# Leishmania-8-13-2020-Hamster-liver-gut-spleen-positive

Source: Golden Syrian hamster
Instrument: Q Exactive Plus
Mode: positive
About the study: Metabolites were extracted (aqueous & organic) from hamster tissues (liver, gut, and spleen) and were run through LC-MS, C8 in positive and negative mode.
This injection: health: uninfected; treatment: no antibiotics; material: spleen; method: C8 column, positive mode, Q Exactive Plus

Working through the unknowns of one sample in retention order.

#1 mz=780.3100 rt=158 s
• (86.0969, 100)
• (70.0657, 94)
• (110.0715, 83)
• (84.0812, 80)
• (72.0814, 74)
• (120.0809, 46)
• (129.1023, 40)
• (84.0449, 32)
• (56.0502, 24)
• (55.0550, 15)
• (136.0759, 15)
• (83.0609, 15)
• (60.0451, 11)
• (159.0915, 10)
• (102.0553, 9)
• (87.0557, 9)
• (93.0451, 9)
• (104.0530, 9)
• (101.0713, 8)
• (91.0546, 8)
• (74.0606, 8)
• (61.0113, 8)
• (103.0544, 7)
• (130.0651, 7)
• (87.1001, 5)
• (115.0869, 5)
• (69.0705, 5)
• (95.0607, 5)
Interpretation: By mass alone: 159.0915 C10H11N2+, 130.0651 C9H8N+, 120.0809 C8H10N+, 115.0869 C5H11N2O+, 110.0715 C5H8N3+, 103.0544 C8H7+, 102.0553 C4H8NO2+, 101.0713 C4H9N2O+, 95.0607 C5H7N2+, 93.0451 C5H5N2+, 91.0546 C7H7+, 87.0557 C3H7N2O+, 86.0969 C5H12N+, 84.0812 C5H10N+, 84.0449 C4H6NO+, 83.0609 C4H7N2+, 74.0606 C3H8NO+, 72.0814 C4H10N+, 70.0657 C4H8N+, 69.0705 C5H9+, 60.0451 C2H6NO+, 56.0502 C3H6N+, 55.0550 C4H7+.

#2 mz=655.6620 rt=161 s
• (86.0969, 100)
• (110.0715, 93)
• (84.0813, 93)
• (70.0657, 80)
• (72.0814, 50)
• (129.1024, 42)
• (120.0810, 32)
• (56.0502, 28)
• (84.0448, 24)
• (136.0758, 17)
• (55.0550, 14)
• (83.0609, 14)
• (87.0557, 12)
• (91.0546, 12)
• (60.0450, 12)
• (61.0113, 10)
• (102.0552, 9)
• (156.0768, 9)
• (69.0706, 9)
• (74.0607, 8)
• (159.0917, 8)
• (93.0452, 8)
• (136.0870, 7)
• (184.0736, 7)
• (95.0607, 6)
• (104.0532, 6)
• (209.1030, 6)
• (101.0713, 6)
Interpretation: By mass alone: 159.0917 C10H11N2+, 156.0768 C6H10N3O2+, 136.0870 C7H10N3+, 120.0810 C8H10N+, 110.0715 C5H8N3+, 102.0552 C4H8NO2+, 101.0713 C4H9N2O+, 95.0607 C5H7N2+, 93.0452 C5H5N2+, 91.0546 C7H7+, 87.0557 C3H7N2O+, 86.0969 C5H12N+, 84.0813 C5H10N+, 84.0448 C4H6NO+, 83.0609 C4H7N2+, 74.0607 C3H8NO+, 72.0814 C4H10N+, 70.0657 C4H8N+, 69.0706 C5H9+, 60.0450 C2H6NO+, 56.0502 C3H6N+, 55.0550 C4H7+.

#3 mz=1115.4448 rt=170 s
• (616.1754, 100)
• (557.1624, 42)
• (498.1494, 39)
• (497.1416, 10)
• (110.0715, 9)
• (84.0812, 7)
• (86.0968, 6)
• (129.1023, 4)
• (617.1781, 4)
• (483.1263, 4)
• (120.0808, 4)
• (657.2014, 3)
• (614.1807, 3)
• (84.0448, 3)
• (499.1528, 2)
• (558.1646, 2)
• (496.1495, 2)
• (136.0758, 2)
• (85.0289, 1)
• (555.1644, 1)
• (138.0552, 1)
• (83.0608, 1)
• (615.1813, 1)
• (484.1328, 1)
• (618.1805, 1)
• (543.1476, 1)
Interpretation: By mass alone: 110.0715 C5H8N3+, 86.0968 C5H12N+, 84.0812 C5H10N+.
